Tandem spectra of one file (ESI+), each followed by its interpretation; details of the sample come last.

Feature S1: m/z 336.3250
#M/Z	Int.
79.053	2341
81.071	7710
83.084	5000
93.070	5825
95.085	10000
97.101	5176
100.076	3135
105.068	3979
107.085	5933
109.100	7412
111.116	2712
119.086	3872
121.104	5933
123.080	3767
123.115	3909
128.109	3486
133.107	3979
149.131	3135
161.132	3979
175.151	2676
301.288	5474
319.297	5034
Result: Tentatively the lipid FA 22:2 amide (C22H41NO, [M+H]+). Elutes at 573 s.
Peaks:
- 319.297 C22H39O+ (NH3 lost)
- 301.288 C22H37+ (H2O + NH3 lost)
- 161.132 C12H17+ (C10H25NO lost)
- 149.131 C11H17+ (C11H25NO lost)
- 123.115 C9H15+
- 123.080 C8H11O+
- 119.086 C9H11+
- 111.116 C8H15+
- 109.100 C8H13+
- 107.085 C8H11+
- 105.068 C8H9+
- 100.076 C5H10NO+
- 97.101 C7H13+
- 95.085 C7H11+
- 93.070 C7H9+
- 83.084 C6H11+
- 81.071 C6H9+
- 79.053 C6H7+

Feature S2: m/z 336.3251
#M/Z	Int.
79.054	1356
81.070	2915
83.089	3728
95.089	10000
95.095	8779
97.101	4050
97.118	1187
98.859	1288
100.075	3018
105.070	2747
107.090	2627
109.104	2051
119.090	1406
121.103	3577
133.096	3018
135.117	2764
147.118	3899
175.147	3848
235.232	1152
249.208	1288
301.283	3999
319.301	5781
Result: Ion formula probably C22H42NO+. Much of the strong signal is not assigned to this ion. Elutes at 573 s.

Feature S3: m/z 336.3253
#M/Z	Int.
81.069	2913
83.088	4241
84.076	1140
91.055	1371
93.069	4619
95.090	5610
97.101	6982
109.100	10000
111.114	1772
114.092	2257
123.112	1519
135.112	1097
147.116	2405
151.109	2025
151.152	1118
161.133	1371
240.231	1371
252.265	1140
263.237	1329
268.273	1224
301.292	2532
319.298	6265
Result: Tentatively the lipid FA 22:2 amide (C22H41NO, [M+H]+). Elutes at 574 s.
Peaks:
- 319.298 C22H39O+ (NH3 lost)
- 301.292 C22H37+ (H2O + NH3 lost)
- 263.237 C18H31O+ (C4H11N lost)
- 252.265 C17H34N+ (C5H8O lost)
- 240.231 C15H30NO+ (C7H12 lost)
- 161.133 C12H17+ (C10H25NO lost)
- 147.116 C11H15+ (C11H27NO lost)
- 114.092 C6H12NO+
- 109.100 C8H13+
- 97.101 C7H13+
- 93.069 C7H9+
- 91.055 C7H7+
- 81.069 C6H9+

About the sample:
Species: Euphorbia abdelkuri
MS platform: Maxis II q-TOF
Preparation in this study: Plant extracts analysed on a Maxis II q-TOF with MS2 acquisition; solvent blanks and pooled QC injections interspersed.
Title: Various plant parts
Tags: Euphorbia, LC-MS
MassIVE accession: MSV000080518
